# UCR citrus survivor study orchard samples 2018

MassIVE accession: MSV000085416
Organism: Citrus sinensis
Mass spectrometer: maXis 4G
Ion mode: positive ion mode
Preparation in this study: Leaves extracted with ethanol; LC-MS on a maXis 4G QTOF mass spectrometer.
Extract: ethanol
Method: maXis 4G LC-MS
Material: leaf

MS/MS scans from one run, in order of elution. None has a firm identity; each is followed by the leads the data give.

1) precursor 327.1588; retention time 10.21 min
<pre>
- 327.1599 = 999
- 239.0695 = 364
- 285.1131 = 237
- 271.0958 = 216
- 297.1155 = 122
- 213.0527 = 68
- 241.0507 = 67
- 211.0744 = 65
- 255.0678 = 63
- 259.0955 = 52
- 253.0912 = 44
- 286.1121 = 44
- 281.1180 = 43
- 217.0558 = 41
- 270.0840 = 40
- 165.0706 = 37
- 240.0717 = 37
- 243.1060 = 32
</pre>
C20H23O4+; most likely C20H22O4 as [M+H]+. No structure assigned. A better scan would help confirm this.
Candidates for C20H22O4 [M+H]+, with the chance of each: Dentatin, C=CC(C)(C)c1c2c(c(OC)c3ccc(=O)oc13)C=CC(C)(C)O2 (0.22) | C=CC(C)(C)c1c(OC)c2c(c3ccc(=O)oc13)OC(C)(C)C=C2 (0.10) | something else (0.68)
Peak assignments: 165.0706 C13H9+ | 211.0744 C14H11O2+ | 239.0695 C15H11O3+ | 259.0955 C15H15O4+ | 271.0958 C16H15O4+ | 281.1180 C18H17O3+ | 285.1131 C17H17O4+ | 327.1599 precursor

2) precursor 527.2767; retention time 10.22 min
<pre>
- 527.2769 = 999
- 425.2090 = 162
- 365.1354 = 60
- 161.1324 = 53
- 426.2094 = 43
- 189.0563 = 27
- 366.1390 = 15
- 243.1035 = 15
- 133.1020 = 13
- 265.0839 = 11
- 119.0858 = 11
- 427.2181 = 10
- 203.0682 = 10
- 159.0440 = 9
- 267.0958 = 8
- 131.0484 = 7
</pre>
By mass alone: 161.1324 C12H17+, 133.1020 C10H13+, 119.0858 C9H11+. No confident formula. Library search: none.

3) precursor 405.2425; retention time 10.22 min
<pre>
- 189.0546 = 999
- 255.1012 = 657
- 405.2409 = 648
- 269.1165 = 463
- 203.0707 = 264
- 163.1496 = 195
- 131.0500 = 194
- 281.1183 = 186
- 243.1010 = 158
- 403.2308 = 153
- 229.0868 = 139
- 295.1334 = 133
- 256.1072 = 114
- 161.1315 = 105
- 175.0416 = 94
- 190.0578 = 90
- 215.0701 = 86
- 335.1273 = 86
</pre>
No confident formula. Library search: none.

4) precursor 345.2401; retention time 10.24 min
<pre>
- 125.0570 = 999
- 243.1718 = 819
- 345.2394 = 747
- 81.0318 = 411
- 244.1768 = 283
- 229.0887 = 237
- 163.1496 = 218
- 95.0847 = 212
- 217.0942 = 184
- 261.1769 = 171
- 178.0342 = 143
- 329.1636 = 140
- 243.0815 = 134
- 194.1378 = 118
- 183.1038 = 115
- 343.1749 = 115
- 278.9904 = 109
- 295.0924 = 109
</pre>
Best ion formula, uncertain: C20H34NaO3+.
Peak assignments: 81.0318 C3H6NaO+ | 95.0847 C7H11+ | 125.0570 C5H10NaO2+ | 243.1718 C15H24NaO+ | 345.2394 precursor

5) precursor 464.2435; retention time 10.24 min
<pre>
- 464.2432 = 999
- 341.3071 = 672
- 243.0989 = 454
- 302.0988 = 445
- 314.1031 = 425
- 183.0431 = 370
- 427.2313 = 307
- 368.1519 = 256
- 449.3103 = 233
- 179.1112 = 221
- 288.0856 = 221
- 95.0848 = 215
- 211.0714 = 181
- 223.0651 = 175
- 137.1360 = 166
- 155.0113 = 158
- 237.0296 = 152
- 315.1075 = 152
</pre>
By mass alone: 95.0848 C7H11+. No confident formula. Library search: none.

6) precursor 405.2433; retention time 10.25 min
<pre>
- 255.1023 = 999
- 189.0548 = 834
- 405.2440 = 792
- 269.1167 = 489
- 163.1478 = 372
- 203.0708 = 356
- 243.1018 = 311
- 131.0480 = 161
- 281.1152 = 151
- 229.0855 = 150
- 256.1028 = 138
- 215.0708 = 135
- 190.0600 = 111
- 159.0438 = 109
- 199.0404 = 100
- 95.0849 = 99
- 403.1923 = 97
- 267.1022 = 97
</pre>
By mass alone: 163.1478 C12H19+, 95.0849 C7H11+. No confident formula. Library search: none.

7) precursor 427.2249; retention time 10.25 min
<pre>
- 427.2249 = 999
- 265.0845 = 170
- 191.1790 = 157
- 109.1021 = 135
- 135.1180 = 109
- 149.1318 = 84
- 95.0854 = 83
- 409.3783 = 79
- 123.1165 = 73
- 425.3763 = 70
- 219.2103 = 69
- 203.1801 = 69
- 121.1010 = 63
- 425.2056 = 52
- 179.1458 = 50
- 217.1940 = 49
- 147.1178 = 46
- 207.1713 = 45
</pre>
By mass alone: 149.1318 C11H17+, 123.1165 C9H15+, 121.1010 C9H13+, 95.0854 C7H11+. No confident formula. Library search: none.

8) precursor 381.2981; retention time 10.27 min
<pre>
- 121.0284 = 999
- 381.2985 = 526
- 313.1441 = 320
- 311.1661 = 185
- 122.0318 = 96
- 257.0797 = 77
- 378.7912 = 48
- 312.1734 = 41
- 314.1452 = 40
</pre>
Composition C21H42NaO4+; not identified further. This ion alone may not settle the call.

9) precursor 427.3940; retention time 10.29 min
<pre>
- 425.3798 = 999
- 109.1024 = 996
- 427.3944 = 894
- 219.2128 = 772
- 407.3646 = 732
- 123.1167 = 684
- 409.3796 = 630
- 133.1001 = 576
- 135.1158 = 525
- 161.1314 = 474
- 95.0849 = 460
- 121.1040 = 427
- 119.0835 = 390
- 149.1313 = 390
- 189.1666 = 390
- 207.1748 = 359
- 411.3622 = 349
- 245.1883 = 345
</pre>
Composition C30H51O+; not identified further.

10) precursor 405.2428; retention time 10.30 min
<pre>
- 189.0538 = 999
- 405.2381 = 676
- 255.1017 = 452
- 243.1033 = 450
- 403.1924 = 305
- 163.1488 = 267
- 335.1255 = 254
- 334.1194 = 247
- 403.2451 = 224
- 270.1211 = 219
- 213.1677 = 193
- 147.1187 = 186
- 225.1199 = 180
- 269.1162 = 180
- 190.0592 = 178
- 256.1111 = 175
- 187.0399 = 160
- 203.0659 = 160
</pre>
By mass alone: 163.1488 C12H19+. No confident formula. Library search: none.

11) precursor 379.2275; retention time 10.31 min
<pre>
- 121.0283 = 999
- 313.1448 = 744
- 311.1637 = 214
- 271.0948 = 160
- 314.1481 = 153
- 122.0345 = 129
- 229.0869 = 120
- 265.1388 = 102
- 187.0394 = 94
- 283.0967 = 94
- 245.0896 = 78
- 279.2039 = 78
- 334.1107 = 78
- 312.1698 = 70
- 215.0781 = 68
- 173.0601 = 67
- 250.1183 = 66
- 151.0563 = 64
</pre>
Best ion formula, uncertain: C25H31O3+.
Peak assignments: 121.0283 C7H5O2+ | 173.0601 C11H9O2+ | 187.0394 C11H7O3+ | 229.0869 C14H13O3+ | 311.1637 C20H23O3+

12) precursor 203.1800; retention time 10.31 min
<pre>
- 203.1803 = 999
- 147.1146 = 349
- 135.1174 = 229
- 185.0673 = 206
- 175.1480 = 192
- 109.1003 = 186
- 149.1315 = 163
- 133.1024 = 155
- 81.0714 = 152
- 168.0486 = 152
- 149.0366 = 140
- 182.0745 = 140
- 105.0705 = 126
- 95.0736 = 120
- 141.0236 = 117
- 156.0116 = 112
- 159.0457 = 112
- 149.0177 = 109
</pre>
Best ion formula, uncertain: C15H23+.

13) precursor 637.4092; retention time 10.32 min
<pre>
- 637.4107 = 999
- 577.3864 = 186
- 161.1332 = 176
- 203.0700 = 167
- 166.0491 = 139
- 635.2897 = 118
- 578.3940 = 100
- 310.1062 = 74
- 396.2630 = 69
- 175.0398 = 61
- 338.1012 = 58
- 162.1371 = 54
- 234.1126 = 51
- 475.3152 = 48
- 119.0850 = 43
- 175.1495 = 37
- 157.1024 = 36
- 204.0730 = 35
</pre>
Best ion formula, uncertain: C37H58NaO7+. A better scan would help confirm this.
Peak assignments: 119.0850 C9H11+ | 161.1332 C12H17+ | 175.0398 C10H7O3+ | 203.0700 C12H11O3+ | 396.2630 C24H37NaO3+• | 577.3864 C35H54NaO5+ | 637.4107 precursor

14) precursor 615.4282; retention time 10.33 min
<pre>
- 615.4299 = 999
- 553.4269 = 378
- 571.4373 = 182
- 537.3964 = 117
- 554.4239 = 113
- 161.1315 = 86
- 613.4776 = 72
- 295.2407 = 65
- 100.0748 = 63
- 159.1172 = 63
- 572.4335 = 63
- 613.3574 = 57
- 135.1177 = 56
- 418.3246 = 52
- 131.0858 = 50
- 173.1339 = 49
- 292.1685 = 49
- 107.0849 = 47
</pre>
Neutral losses: CO2 to 571.4373. By mass alone: 161.1315 C12H17+, 159.1172 C12H15+, 131.0858 C10H11+, 107.0849 C8H11+. No confident formula. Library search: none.

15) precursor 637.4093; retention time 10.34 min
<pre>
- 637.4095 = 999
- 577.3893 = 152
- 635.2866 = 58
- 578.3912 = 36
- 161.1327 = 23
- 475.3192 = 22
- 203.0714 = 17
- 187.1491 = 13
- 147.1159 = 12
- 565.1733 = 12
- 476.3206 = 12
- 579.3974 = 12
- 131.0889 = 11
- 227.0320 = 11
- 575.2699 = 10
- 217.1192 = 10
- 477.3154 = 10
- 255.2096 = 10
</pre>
Best ion formula, uncertain: C37H58NaO7+.
Peak assignments: 147.1159 C11H15+ | 161.1327 C12H17+ | 217.1192 C12H18NaO2+ | 227.0320 C11H8NaO4+ | 255.2096 C19H27+ | 475.3192 C30H44NaO3+ | 577.3893 C37H53O5+ | 637.4095 precursor

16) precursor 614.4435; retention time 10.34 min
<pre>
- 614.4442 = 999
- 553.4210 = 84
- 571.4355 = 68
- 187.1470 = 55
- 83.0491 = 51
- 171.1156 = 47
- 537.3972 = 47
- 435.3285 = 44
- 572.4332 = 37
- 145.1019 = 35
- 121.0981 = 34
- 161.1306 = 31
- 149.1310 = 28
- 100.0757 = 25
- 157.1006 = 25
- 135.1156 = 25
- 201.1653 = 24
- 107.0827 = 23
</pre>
Best ion formula, uncertain: C37H60NO6+. A better scan would help confirm this.

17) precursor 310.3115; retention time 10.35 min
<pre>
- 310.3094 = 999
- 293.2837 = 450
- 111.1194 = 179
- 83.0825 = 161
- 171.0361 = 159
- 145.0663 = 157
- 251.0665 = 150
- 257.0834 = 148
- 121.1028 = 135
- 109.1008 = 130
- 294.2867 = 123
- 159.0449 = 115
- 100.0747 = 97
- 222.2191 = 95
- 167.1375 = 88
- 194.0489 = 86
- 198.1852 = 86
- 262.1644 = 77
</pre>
Best ion formula, uncertain: C20H40NO+.

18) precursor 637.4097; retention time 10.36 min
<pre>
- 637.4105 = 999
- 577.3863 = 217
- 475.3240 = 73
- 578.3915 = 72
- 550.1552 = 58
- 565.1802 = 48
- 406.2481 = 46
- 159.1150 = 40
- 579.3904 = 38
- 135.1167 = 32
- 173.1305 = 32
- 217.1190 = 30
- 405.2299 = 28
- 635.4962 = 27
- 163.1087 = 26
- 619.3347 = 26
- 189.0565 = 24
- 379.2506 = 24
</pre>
Best ion formula, uncertain: C37H58NaO7+. A better scan would help confirm this.
Peak assignments: 135.1167 C10H15+ | 163.1087 C9H16NaO+ | 217.1190 C12H18NaO2+ | 406.2481 C25H35NaO3+• | 577.3863 C35H54NaO5+

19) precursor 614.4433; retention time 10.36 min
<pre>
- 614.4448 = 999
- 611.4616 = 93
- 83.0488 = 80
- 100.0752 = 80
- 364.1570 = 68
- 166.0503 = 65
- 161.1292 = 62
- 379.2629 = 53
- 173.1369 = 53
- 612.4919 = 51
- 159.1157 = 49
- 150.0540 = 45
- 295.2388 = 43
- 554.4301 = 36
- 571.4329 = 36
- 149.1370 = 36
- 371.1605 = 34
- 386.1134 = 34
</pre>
Best ion formula, uncertain: C37H60NO6+. A better scan would help confirm this.

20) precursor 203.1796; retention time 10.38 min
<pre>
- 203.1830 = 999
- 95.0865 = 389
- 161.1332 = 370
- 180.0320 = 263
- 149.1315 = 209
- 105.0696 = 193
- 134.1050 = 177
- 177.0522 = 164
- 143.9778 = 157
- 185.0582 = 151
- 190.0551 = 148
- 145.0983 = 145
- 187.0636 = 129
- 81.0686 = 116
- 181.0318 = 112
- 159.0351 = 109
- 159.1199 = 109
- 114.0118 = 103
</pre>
Neutral losses: C3H6 to 161.1332. By mass alone: 161.1332 C12H17+, 149.1315 C11H17+, 105.0696 C8H9+. No confident formula. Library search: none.

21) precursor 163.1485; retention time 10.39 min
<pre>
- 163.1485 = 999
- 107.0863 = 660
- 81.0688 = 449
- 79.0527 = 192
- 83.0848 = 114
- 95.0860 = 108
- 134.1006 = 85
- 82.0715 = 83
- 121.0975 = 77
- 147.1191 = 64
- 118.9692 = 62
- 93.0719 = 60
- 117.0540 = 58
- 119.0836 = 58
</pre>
Composition C12H19+; not identified further. A better scan would help confirm this.

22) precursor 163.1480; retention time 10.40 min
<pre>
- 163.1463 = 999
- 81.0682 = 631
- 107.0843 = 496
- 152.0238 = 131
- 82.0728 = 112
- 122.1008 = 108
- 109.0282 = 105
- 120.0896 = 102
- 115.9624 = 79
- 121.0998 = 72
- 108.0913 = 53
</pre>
Neutral losses: C3H6 to 121.0998, C4H8 to 107.0843. No confident formula. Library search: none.

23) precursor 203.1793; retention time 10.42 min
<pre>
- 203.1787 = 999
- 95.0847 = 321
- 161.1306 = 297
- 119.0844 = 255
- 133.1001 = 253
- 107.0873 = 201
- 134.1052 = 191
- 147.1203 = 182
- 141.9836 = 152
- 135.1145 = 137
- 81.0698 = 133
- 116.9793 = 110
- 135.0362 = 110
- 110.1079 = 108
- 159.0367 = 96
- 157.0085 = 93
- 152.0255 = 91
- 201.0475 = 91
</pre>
Composition C15H23+; not identified further.

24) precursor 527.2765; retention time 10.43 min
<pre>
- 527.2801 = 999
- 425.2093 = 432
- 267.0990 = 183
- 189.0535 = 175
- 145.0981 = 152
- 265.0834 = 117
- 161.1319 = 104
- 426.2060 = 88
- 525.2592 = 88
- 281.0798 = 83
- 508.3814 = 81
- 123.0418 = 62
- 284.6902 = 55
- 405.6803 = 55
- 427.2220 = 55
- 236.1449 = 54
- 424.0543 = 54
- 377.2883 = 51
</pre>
By mass alone: 161.1319 C12H17+. No confident formula. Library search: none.

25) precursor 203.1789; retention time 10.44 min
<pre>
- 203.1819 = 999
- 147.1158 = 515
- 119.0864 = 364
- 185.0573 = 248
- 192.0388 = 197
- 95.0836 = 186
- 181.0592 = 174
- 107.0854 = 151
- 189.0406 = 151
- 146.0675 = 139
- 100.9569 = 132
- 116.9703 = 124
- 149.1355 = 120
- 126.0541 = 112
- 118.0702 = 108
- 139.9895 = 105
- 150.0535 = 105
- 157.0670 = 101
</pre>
Neutral losses: C4H8 to 147.1158. By mass alone: 107.0854 C8H11+. No confident formula. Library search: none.
